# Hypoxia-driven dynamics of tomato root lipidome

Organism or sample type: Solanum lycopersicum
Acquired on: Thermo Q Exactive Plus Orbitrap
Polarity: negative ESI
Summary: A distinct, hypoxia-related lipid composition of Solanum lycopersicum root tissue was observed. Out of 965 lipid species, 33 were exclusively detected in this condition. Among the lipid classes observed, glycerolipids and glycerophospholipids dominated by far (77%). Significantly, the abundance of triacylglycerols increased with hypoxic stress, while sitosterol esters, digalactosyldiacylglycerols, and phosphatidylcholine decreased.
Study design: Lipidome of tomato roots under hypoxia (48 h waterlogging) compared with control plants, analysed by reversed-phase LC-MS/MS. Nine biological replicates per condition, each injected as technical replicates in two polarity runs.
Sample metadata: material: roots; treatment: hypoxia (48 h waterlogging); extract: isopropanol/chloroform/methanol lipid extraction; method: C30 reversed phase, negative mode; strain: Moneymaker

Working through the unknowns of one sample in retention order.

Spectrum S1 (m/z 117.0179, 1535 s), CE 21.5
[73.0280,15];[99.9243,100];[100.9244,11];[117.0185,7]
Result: Likely inorganic or metal-containing ion. Confidence 0.80. The spectrum may be mixed.

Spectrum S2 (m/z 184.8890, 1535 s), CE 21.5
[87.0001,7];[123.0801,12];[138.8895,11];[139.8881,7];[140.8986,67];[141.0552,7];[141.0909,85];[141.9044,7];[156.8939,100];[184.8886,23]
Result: Neutral losses: CO to 156.8939, CO2 to 140.8986. The spectrum may be mixed.

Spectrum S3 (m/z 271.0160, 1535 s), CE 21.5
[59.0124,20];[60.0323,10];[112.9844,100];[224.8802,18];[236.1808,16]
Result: Likely inorganic or metal-containing ion. A better scan would help confirm this. Confidence 0.78. The spectrum may be mixed.

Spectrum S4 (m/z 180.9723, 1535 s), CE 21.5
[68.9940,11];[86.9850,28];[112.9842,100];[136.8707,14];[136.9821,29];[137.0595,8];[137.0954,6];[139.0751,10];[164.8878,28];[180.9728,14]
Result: Likely inorganic or metal-containing ion. Confidence 0.80. The spectrum may be mixed.

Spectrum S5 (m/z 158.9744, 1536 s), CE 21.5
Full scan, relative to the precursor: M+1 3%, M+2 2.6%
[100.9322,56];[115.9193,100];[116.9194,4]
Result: Likely inorganic or metal-containing ion. Confidence 0.80.

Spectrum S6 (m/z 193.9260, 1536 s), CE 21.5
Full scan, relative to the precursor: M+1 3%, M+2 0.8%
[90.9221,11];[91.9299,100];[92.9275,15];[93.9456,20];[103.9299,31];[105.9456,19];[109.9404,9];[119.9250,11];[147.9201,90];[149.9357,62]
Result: Likely inorganic or metal-containing ion. Confidence 0.80.

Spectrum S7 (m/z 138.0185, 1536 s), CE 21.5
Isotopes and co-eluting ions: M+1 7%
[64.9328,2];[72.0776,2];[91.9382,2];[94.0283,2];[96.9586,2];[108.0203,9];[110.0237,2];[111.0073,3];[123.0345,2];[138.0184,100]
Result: Likely inorganic or metal-containing ion. A better scan would help confirm this. Confidence 0.78.

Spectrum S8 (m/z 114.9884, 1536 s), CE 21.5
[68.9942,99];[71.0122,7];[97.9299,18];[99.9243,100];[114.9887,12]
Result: Likely inorganic or metal-containing ion. A better scan would help confirm this. Confidence 0.78. The spectrum may be mixed.
